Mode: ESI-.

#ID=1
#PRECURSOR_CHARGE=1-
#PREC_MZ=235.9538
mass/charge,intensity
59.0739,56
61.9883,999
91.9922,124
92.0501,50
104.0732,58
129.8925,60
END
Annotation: Formula candidates: C5H3ClN3O4S- (score 0.17, explains 59%). Observed at 1587 s. Collision energy 53.

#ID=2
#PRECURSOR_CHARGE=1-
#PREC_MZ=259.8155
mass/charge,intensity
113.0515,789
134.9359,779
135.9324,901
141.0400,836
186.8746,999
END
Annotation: Reads as inorganic or metal-containing ion. Observed at 1539 s. Collision energy 53.

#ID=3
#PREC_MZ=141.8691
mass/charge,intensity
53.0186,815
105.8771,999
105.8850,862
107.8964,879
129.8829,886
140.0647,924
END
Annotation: Reads as inorganic or metal-containing ion. Observed at 1497 s. Collision energy 53.

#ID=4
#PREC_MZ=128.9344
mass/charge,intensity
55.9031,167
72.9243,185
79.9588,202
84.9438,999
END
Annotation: Reads as inorganic or metal-containing ion. The spectrum may be mixed. Observed at 1478 s. Collision energy 53.

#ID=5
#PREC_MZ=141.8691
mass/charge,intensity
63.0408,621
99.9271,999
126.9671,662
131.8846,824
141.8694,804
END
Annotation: Reads as inorganic or metal-containing ion. Observed at 1652 s. Collision energy 53.

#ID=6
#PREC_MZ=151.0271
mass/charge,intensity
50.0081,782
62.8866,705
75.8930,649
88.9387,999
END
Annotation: Reads as inorganic or metal-containing ion. Observed at 1571 s. Collision energy 53.

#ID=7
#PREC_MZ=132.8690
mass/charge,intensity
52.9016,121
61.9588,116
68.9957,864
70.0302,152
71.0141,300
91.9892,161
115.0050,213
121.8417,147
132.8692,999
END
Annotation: Not annotated. Observed at 1503 s. Collision energy 53.

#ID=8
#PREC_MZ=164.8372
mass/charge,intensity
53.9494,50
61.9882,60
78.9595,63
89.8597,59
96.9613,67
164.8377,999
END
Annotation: Reads as inorganic or metal-containing ion. Observed at 1638 s. Collision energy 53.

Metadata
Acquired on: Thermo Q Exactive Orbitrap
Sample metadata: run type: pooled QC; sample source: Quality Control; treatment group: Quality Control; material: Duodenum; chromatography: HILIC; Merck SeQuant ZIC-HILIC (150 x 2.1 mm, 5 µm)
Study: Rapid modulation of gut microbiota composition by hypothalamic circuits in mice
